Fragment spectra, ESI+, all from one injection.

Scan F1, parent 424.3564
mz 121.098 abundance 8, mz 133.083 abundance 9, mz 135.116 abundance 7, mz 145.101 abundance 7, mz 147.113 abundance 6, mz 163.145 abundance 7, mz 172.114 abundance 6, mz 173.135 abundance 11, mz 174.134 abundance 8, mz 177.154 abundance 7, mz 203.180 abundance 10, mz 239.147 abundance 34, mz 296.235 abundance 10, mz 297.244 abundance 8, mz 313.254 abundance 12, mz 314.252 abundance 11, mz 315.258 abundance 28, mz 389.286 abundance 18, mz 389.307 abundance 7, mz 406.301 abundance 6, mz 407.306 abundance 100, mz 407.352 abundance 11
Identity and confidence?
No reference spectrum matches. Formula: undetermined. Fragments with one fitting formula: 174.134 C6H16N5O+, 145.101 C11H13+, 135.116 C10H15+. Retention time: 133 s.

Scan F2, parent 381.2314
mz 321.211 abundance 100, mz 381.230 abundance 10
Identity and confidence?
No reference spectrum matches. Candidate ion formulas, none certain: C18H37O6S+ (score 0.23, explains 93%). Losses from the precursor: C2H4O2 to 321.211. Retention time: 148 s.

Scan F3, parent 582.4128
mz 184.073 abundance 9 ion C5H15NO4P+, mz 441.348 abundance 3, mz 462.197 abundance 2, mz 506.353 abundance 3, mz 506.378 abundance 3, mz 522.369 abundance 3, mz 524.372 abundance 77 ion C26H55NO7P+, mz 582.415 abundance 100 ion precursor
Annotation?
Ion formula probably C29H61NO8P+. Likely class: Glycerophospholipids. Estimated probability 0.63. Retention time: 133 s.
Structure candidates for C29H60NO8P [M+H]+, most likely first: CCCCCCCCCCCCCCCCOCC(COP(=O)([O-])OCC[N+](C)(C)C)OCCCCC(=O)O (0.11) | other (0.89)

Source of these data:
Organism: Mus musculus
Study design: Macrophages from wild type and RAGE knockout mice were left untreated or exposed to BSA control, palmitate plus oleate, or conditioned media from adipocytes treated with BSA or palmitate plus oleate. The study examines how fatty acids and genotype affect macrophage lipid levels, with 4 replicates per group.
Material: macrophages
Treatment: palmitate + oleate
Genotype: wild type
Method: QTOF positive mode
Data set: Metabolomics Workbench ST000684 - GNPS - Effect of fatty acids on macrophage (wild type versus knockout) lipid levels
